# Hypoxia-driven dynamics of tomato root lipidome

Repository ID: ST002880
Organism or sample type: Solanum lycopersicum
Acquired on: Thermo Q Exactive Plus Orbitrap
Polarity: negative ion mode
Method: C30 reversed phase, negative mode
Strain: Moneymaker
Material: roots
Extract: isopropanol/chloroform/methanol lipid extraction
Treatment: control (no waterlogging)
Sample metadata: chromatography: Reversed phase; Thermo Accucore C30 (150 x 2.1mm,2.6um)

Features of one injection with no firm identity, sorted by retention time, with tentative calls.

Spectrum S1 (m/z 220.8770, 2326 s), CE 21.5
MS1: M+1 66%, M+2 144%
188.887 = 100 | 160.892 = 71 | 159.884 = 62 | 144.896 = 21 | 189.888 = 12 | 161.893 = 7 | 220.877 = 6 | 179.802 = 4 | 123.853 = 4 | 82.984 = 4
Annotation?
Likely inorganic or metal-containing ion.

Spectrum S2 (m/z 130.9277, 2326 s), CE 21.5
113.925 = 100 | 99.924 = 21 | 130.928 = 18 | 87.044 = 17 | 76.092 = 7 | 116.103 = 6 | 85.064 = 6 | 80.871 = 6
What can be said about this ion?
Likely inorganic or metal-containing ion.

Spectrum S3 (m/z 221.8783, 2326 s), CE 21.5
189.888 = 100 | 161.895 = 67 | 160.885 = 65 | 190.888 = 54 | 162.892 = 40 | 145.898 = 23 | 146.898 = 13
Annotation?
Likely inorganic or metal-containing ion.

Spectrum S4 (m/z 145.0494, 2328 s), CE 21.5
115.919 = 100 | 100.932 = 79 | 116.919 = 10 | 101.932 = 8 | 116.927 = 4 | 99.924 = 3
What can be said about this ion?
Likely inorganic or metal-containing ion. The spectrum may be mixed.

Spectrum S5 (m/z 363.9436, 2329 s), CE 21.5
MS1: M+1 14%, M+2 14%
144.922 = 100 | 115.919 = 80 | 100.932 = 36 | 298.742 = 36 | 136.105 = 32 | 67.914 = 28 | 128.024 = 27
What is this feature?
Likely inorganic or metal-containing ion. A better scan would help confirm this.

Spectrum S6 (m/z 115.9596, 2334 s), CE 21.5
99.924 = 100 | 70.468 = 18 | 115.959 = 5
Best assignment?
Likely inorganic or metal-containing ion. A better scan would help confirm this. The spectrum may be mixed.

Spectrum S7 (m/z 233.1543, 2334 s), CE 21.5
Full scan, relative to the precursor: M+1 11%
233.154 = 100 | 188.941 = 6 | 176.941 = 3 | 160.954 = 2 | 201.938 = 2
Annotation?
Likely inorganic or metal-containing ion. A better scan would help confirm this.

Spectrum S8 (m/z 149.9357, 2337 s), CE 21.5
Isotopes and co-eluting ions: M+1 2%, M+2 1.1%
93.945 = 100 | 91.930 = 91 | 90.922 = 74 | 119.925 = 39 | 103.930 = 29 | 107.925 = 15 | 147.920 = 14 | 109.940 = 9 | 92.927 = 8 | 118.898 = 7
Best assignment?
Likely inorganic or metal-containing ion.

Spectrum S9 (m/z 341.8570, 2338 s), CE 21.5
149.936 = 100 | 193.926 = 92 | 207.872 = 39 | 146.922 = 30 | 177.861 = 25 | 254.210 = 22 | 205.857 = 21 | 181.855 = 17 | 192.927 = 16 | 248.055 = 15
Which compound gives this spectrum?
Likely inorganic or metal-containing ion.

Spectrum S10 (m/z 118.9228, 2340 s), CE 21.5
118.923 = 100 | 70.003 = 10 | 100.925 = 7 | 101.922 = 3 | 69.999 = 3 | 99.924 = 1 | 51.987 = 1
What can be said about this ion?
Likely inorganic or metal-containing ion.

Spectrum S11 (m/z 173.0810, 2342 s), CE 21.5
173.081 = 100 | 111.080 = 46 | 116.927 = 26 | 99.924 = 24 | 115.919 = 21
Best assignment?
Likely inorganic or metal-containing ion. A better scan would help confirm this.

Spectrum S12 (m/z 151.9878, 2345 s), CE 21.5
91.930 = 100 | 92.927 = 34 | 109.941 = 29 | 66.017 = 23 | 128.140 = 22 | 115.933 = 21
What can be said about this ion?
Likely inorganic or metal-containing ion. A better scan would help confirm this.

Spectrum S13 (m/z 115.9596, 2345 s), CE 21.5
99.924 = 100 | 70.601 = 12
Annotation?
Likely inorganic or metal-containing ion. A better scan would help confirm this. The spectrum may be mixed.

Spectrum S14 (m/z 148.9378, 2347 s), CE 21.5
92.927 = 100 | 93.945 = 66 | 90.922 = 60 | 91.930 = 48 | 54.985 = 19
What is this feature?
Likely inorganic or metal-containing ion. The spectrum may be mixed.

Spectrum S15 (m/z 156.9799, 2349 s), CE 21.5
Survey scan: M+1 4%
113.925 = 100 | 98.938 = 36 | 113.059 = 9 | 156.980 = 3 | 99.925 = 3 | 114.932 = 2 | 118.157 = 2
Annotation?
Likely inorganic or metal-containing ion.

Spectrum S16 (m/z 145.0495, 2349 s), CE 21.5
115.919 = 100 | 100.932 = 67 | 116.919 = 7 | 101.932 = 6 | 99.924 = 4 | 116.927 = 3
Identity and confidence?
Likely inorganic or metal-containing ion. The spectrum may be mixed.

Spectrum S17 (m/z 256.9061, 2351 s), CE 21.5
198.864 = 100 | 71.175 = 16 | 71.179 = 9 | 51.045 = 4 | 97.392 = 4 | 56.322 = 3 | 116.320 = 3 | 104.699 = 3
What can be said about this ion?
Likely inorganic or metal-containing ion. A better scan would help confirm this.

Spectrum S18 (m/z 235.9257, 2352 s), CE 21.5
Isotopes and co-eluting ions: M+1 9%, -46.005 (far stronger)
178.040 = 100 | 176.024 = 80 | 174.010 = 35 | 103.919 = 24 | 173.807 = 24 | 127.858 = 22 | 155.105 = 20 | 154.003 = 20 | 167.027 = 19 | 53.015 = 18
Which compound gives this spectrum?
Likely inorganic or metal-containing ion. A better scan would help confirm this.

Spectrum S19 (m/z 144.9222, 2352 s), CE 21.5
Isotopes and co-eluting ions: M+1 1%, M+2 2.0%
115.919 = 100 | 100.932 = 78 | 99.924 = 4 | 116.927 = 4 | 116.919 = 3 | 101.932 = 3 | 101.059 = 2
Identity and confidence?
Likely inorganic or metal-containing ion.

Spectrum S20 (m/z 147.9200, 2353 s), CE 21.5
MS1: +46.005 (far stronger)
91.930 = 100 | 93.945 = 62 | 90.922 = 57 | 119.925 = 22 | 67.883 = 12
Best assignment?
Likely inorganic or metal-containing ion.

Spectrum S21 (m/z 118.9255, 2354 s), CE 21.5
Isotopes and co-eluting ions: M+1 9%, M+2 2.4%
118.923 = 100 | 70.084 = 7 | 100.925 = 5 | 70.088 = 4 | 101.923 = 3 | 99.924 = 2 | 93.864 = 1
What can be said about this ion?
Likely inorganic or metal-containing ion.

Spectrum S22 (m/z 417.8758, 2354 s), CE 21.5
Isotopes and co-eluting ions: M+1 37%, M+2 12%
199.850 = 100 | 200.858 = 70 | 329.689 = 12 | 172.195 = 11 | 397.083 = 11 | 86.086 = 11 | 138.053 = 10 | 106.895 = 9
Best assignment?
Likely inorganic or metal-containing ion.

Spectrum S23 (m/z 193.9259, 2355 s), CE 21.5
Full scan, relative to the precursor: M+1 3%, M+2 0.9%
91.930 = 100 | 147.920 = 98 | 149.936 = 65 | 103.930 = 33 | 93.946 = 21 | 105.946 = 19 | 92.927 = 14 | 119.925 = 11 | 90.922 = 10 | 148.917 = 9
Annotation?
Likely inorganic or metal-containing ion.

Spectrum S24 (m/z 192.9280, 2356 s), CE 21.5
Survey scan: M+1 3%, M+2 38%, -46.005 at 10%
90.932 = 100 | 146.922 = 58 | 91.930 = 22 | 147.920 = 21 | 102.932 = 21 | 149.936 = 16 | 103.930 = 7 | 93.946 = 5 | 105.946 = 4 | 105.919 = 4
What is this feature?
Likely inorganic or metal-containing ion.

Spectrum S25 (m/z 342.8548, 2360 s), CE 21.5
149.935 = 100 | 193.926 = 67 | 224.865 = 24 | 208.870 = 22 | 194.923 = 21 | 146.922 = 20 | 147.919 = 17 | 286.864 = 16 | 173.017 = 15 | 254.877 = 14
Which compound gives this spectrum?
Likely inorganic or metal-containing ion.

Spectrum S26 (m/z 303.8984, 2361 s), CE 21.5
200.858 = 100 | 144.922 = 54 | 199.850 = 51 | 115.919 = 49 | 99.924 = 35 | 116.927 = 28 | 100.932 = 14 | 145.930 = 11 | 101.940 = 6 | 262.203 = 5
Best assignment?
Likely inorganic or metal-containing ion.

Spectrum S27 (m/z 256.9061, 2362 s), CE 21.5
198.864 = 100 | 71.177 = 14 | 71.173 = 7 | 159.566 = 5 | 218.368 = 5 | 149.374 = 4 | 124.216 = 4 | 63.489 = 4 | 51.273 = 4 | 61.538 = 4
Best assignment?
Likely inorganic or metal-containing ion. A better scan would help confirm this.

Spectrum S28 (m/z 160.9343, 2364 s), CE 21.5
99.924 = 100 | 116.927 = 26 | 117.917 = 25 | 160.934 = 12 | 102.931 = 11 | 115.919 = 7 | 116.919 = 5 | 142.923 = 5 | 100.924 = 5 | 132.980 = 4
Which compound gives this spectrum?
Likely inorganic or metal-containing ion. The spectrum may be mixed.

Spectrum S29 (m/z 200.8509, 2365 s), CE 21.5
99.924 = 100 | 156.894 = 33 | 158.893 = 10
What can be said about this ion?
Likely inorganic or metal-containing ion. A better scan would help confirm this. The spectrum may be mixed.

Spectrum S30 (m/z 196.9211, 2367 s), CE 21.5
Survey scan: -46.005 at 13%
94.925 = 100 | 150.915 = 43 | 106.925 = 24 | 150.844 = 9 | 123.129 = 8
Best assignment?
Likely inorganic or metal-containing ion. A better scan would help confirm this.
